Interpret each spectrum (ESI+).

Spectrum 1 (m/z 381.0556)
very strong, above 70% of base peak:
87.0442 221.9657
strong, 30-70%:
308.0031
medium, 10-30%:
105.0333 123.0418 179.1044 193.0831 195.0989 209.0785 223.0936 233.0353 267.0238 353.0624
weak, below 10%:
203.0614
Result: Losses from the precursor: CO to 353.0624. Small ions: 87.0442 C4H7O2+. No formula scored well. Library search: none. Elutes at 211 s.

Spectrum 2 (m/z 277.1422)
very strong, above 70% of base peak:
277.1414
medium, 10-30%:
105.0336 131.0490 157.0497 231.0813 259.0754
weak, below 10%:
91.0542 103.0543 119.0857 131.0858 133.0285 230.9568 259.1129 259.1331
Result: Best ion formula, uncertain: C16H21O4+. Elutes at 211 s.
Peak formulas, by exact mass: 91.0542: C7H7+; 103.0543: C8H7+; 105.0336: C7H5O+; 119.0857: C9H11+; 131.0490: C9H7O+; 131.0858: C10H11+; 133.0285: C8H5O2+; 157.0497: C7H9O4+; 259.1331: C16H19O3+; 277.1414: C16H21O4+ precursor

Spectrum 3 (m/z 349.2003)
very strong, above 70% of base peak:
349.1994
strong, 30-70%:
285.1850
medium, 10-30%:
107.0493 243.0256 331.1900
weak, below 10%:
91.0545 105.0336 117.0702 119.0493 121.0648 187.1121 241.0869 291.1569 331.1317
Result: Ion C20H29O5+, likely [M+H]+ of C20H28O5; structure open. Elutes at 212 s.
Peak formulas, by exact mass: 91.0545: C7H7+; 105.0336: C7H5O+; 107.0493: C7H7O+; 117.0702: C9H9+; 119.0493: C8H7O+; 121.0648: C8H9O+; 187.1121: C13H15O+; 285.1850: C19H25O2+; 291.1569: C17H23O4+; 331.1900: C20H27O4+; 349.1994: C20H29O5+ precursor

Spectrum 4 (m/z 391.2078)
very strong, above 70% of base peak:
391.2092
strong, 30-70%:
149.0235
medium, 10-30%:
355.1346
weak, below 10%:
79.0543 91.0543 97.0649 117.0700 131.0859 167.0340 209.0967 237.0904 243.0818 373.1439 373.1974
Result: Losses from the precursor: H2O to 373.1974. Small ions: 131.0859 C10H11+, 117.0700 C9H9+, 91.0543 C7H7+, 79.0543 C6H7+. No formula scored well. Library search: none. Elutes at 212 s.

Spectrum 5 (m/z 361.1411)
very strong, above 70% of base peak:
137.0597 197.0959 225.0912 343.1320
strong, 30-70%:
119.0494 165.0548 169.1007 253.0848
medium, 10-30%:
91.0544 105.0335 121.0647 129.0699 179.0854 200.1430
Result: Ion C23H21O4+, likely [M+H]+ of C23H20O4; structure open. Elutes at 217 s.
Peak formulas, by exact mass: 91.0544: C7H7+; 105.0335: C7H5O+; 119.0494: C8H7O+; 121.0647: C8H9O+; 129.0699: C10H9+; 137.0597: C8H9O2+; 165.0548: C9H9O3+; 169.1007: C13H13+; 179.0854: C14H11+; 197.0959: C14H13O+; 225.0912: C15H13O2+; 253.0848: C16H13O3+; 343.1320: C23H19O3+

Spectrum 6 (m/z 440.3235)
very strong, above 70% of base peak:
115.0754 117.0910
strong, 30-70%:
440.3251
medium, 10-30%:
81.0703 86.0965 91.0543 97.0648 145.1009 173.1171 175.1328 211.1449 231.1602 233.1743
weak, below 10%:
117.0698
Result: Ion C21H46NO8+, likely [M+NH4]+ of C21H42O8; structure open. Likely class: Organooxygen compounds. A better scan would help confirm this. Elutes at 218 s.
Peak formulas, by exact mass: 81.0703: C6H9+; 91.0543: C7H7+; 97.0648: C6H9O+; 115.0754: C6H11O2+; 117.0698: C9H9+; 117.0910: C6H13O2+; 145.1009: C11H13+; 173.1171: C9H17O3+; 175.1328: C9H19O3+; 231.1602: C12H23O4+; 233.1743: C12H25O4+; 440.3251: C21H46NO8+ precursor
Possible structures for C21H42O8 [M+NH4]+ (probability): CC(O)COC(C)COC(C)COC(C)COC(C)COC(C)COCC1CO1 (in silico) 0.11; something else 0.89

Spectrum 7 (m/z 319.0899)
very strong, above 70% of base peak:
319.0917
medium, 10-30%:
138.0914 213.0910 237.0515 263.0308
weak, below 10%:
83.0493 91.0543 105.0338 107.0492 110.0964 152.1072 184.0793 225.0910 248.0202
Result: Ion C16H19N2OS2+, likely [M+H]+ of C16H18N2OS2; structure open. A better scan would help confirm this. Elutes at 220 s.
Peak formulas, by exact mass: 83.0493: C5H7O+; 91.0543: C7H7+; 105.0338: C7H5O+; 107.0492: C7H7O+; 110.0964: C7H12N+; 138.0914: C8H12NO+; 152.1072: C9H14NO+; 184.0793: C9H14NOS+; 237.0515: C11H13N2S2+; 248.0202: C12H10NOS2+; 263.0308: C12H11N2OS2+; 319.0917: C16H19N2OS2+ precursor

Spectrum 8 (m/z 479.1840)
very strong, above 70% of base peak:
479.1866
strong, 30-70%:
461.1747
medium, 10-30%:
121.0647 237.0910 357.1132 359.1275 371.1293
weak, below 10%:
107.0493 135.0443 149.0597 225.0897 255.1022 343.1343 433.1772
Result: Best ion formula, uncertain: C31H27O5+. Elutes at 223 s.
Peak formulas, by exact mass: 107.0493: C7H7O+; 121.0647: C8H9O+; 135.0443: C8H7O2+; 149.0597: C9H9O2+; 225.0897: C15H13O2+; 237.0910: C16H13O2+; 255.1022: C16H15O3+; 343.1343: C23H19O3+; 357.1132: C23H17O4+; 359.1275: C23H19O4+; 371.1293: C24H19O4+; 433.1772: C30H25O3+; 461.1747: C31H25O4+; 479.1866: C31H27O5+ precursor

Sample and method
Sample origin: Marinobacter
Acquired on: Q Exactive
Preparation in this study: C18 reversed-phase UHPLC on a Thermo Q Exactive, positive polarity data-dependent MS/MS.
Dataset: Bacterial inhibitory zone exp 20190118
Keywords: bacteria
